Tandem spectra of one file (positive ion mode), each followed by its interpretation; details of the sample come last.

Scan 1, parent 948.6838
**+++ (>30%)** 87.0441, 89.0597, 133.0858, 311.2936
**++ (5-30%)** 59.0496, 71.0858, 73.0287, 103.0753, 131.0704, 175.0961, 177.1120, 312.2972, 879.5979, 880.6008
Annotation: Small ions: 89.0597 C4H9O2+, 87.0441 C4H7O2+, 73.0287 C3H5O2+, 71.0858 C5H11+, 59.0496 C3H7O+. Elutes at 8.5 min.

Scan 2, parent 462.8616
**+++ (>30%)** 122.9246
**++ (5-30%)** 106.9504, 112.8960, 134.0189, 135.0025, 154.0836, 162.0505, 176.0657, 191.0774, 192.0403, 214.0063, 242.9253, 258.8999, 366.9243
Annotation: Likely inorganic or metal-containing ion. Elutes at 0.3 min.

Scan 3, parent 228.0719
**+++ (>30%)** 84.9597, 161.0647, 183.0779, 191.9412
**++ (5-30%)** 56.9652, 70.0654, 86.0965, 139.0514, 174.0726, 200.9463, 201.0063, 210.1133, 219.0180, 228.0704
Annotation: No confident match or formula. Elutes at 2.1 min.

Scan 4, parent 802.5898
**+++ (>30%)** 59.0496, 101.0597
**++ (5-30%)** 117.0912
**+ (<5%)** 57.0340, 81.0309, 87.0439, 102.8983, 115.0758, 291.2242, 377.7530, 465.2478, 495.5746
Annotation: Small ions: 117.0912 C6H13O2+, 59.0496 C3H7O+. Elutes at 9.3 min.

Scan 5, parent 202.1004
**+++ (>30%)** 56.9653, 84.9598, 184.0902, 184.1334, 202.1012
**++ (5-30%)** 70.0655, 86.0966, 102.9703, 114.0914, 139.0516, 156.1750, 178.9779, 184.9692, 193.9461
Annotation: Precursor loses H2O to 184.0902. Small ions: 86.0966 C5H12N+, 70.0655 C4H8N+. Elutes at 0.9 min.

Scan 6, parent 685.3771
**+++ (>30%)** 605.4238 [C30H62NaO10+ (loss of SO3)]
**++ (5-30%)** 89.0597 [C4H9O2+], 133.0859, 281.2472 [C18H33O2+], 606.4269
**+ (<5%)** 59.0496, 69.0702, 71.0858, 81.0701, 87.0441, 95.0855, 177.1121, 199.1690
Annotation: C30H62NaO13S+; most likely C30H62O13S as [M+Na]+. No structure assigned. Elutes at 6.1 min.
Structure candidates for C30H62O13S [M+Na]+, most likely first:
- CCCCCCCCCCCCOCCOCCOCCOCCOCCOCCOCCOCCOCCOS(=O)(=O)O, p=0.48
- not listed, p=0.52

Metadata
Sample origin: Homo sapiens
MS platform: Q Exactive
Study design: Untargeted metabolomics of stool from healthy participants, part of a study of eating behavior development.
Clinical group: healthy
Method: C18 RP-UHPLC, Q Exactive, positive mode
Extract: ethanol-water (9:1)
Material: stool
Data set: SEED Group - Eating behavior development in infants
Keywords: Metabolomics
